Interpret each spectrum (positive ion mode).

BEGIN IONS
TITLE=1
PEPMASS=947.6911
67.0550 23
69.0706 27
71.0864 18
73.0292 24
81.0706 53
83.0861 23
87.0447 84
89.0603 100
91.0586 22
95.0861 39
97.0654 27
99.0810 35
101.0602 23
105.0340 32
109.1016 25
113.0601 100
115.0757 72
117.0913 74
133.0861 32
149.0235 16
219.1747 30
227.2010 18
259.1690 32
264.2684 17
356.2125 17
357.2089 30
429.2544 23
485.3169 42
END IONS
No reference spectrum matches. No formula scored well. Low-mass fragments fit 89.0603 C4H9O2+, 87.0447 C4H7O2+, 83.0861 C6H11+, 81.0706 C6H9+, 73.0292 C3H5O2+, 71.0864 C5H11+, 69.0706 C5H9+, 67.0550 C5H7+. It comes off at 47.5 min.

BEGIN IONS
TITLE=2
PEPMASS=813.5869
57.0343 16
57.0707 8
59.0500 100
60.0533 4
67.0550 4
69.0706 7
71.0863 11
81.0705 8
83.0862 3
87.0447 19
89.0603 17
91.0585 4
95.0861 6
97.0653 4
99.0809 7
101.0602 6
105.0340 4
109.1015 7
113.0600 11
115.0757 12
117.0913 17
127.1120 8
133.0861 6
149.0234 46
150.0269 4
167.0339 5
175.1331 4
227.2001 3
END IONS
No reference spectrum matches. No formula scored well. Low-mass fragments fit 89.0603 C4H9O2+, 87.0447 C4H7O2+, 81.0705 C6H9+, 71.0863 C5H11+, 69.0706 C5H9+, 59.0500 C3H7O+, 57.0707 C4H9+, 57.0343 C3H5O+. It comes off at 47.5 min.

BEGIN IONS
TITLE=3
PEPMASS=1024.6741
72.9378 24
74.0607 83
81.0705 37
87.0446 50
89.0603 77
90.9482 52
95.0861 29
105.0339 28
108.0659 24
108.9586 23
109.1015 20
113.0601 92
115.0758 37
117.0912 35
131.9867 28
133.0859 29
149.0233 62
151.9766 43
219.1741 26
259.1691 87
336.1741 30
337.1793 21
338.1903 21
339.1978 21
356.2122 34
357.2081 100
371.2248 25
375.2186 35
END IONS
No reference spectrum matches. No formula scored well. Low-mass fragments fit 108.0659 C3H10NO3+, 89.0603 C4H9O2+, 87.0446 C4H7O2+, 81.0705 C6H9+, 74.0607 C3H8NO+. It comes off at 47.5 min.

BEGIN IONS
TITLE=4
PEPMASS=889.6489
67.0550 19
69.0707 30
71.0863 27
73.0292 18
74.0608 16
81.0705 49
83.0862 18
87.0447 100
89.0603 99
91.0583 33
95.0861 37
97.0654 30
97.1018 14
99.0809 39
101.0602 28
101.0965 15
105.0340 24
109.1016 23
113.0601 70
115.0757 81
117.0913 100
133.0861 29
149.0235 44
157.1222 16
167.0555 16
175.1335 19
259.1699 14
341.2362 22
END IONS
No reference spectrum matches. No formula scored well. Low-mass fragments fit 97.1018 C7H13+, 89.0603 C4H9O2+, 87.0447 C4H7O2+, 83.0862 C6H11+, 81.0705 C6H9+, 74.0608 C3H8NO+, 73.0292 C3H5O2+, 71.0863 C5H11+, 69.0707 C5H9+, 67.0550 C5H7+. It comes off at 47.5 min.

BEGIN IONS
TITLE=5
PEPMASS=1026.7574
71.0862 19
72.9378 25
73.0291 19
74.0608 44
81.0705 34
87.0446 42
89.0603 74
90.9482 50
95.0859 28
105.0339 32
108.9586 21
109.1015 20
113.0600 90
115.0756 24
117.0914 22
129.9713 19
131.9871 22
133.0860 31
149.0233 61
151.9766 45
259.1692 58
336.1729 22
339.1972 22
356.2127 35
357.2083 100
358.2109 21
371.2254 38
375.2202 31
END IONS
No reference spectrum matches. No formula scored well. Low-mass fragments fit 89.0603 C4H9O2+, 87.0446 C4H7O2+, 74.0608 C3H8NO+, 73.0291 C3H5O2+, 71.0862 C5H11+. It comes off at 47.5 min.

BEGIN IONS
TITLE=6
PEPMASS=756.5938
55.9353 7
57.0344 16 C3H5O+
57.0707 9 C4H9+
59.0500 100 C3H7O+
69.0706 5 C5H9+
71.0863 13 C5H11+
72.9378 5
81.0705 9 C6H9+
85.1018 10 C6H13+
87.0447 18 C4H7O2+
89.0603 13
90.9483 9
91.0584 4
95.0861 7 C7H11+
97.0653 4 C6H9O+
99.0809 7 C6H11O+
101.0602 7 C5H9O2+
109.1016 5 C8H13+
113.0601 7 C6H9O2+
115.0757 12 C6H11O2+
117.0913 16 C6H13O2+
130.1592 4 C8H20N+
131.9870 5
149.0234 23
151.9766 7
312.3258 11 C20H42NO+
357.2088 11 C22H29O4+
371.2249 6 C23H31O4+
END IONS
Ion formula probably C43H82NO9+. This spectrum alone may not be enough to confirm it. It comes off at 47.6 min.

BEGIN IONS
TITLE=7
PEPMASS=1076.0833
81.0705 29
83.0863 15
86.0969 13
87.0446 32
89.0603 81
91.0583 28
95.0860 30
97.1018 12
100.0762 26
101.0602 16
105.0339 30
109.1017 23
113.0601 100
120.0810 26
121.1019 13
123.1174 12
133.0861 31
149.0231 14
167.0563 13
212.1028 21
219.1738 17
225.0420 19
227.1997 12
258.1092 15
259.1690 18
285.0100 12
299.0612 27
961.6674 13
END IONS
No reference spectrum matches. No formula scored well. Low-mass fragments fit 97.1018 C7H13+, 89.0603 C4H9O2+, 87.0446 C4H7O2+, 86.0969 C5H12N+, 83.0863 C6H11+. It comes off at 47.6 min.

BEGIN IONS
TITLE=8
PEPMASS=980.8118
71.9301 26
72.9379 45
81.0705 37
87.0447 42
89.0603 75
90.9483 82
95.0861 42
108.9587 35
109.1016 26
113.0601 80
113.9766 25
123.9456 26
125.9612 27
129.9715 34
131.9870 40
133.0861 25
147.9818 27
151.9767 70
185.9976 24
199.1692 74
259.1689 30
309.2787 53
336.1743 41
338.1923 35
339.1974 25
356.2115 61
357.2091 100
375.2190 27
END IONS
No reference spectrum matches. No formula scored well. Low-mass fragments fit 89.0603 C4H9O2+, 87.0447 C4H7O2+, 81.0705 C6H9+. It comes off at 47.6 min.

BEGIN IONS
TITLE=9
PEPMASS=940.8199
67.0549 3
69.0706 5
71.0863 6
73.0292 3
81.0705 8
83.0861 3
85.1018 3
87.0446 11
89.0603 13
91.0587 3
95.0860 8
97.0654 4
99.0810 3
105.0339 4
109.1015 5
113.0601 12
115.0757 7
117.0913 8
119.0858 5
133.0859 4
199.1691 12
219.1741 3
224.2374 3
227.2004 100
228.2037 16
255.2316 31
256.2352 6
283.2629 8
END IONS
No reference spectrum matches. No formula scored well. Low-mass fragments fit 89.0603 C4H9O2+, 87.0446 C4H7O2+, 81.0705 C6H9+, 71.0863 C5H11+. It comes off at 47.6 min.

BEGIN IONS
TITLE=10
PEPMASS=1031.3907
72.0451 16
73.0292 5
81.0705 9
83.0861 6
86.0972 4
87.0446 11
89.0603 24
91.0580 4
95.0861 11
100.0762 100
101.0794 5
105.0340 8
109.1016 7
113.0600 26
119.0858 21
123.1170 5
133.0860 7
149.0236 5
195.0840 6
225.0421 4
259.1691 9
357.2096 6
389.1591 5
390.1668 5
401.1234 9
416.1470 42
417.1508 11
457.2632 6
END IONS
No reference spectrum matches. No formula scored well. Low-mass fragments fit 89.0603 C4H9O2+, 87.0446 C4H7O2+, 83.0861 C6H11+, 81.0705 C6H9+, 72.0451 C3H6NO+. It comes off at 47.6 min.

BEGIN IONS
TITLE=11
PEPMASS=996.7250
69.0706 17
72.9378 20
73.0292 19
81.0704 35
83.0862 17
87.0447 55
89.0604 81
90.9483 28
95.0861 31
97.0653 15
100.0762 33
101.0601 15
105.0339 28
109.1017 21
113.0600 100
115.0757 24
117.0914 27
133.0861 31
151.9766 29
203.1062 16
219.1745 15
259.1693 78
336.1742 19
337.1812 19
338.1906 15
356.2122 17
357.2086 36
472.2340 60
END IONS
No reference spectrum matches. No formula scored well. Low-mass fragments fit 89.0604 C4H9O2+, 87.0447 C4H7O2+, 83.0862 C6H11+, 73.0292 C3H5O2+, 69.0706 C5H9+. It comes off at 47.7 min.

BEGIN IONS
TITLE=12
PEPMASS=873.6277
67.0550 24 C5H7+
69.0706 29 C5H9+
71.0863 28 C5H11+
73.0292 17 C3H5O2+
74.0607 16
81.0705 43 C6H9+
87.0447 53 C4H7O2+
89.0603 87
91.0585 19
95.0861 40 C7H11+
99.0811 17 C6H11O+
101.0603 54 C5H9O2+
105.0339 23 C7H5O+
109.1017 27 C8H13+
113.0601 75 C6H9O2+
115.0757 27 C6H11O2+
117.0914 33 C6H13O2+
133.0862 28
149.0234 45
219.1017 16
227.2006 100 C14H27O2+
228.2040 69
229.2068 22
255.2318 81 C16H31O2+
256.2351 68
257.2382 25
259.1694 61
873.6272 96 C46H90NaO13+ (precursor)
END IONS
Likely formula C46H90O13 ([M+Na]+, ion C46H90NaO13+). Likely class: Glycerolipids. Another ion of the same compound would help confirm this. It comes off at 47.7 min.

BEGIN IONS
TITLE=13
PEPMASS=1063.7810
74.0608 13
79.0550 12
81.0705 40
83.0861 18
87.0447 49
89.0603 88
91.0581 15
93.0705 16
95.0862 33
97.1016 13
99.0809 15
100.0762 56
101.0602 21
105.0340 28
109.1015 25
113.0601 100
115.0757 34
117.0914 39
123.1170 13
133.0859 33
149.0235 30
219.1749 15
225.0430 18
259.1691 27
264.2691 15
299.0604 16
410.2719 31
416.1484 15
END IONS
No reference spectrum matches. No formula scored well. Low-mass fragments fit 97.1016 C7H13+, 95.0862 C7H11+, 89.0603 C4H9O2+, 87.0447 C4H7O2+, 83.0861 C6H11+, 81.0705 C6H9+, 79.0550 C6H7+, 74.0608 C3H8NO+. It comes off at 47.7 min.

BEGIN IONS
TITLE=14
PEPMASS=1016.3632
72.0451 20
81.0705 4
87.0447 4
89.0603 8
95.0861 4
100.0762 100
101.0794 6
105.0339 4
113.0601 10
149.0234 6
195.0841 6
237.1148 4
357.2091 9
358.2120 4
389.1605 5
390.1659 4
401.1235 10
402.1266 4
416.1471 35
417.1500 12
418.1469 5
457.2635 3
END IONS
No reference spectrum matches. No formula scored well. Low-mass fragments fit 89.0603 C4H9O2+, 72.0451 C3H6NO+. It comes off at 47.7 min.

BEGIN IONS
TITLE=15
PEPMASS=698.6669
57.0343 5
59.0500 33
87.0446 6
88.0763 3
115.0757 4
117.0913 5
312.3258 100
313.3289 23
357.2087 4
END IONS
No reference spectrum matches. Ranked ion formulas (unconfirmed): C43H88NO5+ (87% of fragment height). The first would be C43H84O5 as [M+NH4]+. Under C43H88NO5+: fragments: 312.3258 C20H42NO+, 117.0913 C6H13O2+, 87.0446 C4H7O2+, 59.0500 C3H7O+, 57.0343 C3H5O+. It comes off at 47.7 min.

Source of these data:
Species: Theonella swinhoei
Instrument: Q Exactive
Strain: yellow chemotype
Data set: Theonella swinhoei (yellow chemotype) and Entotheonella enriched cell fractions
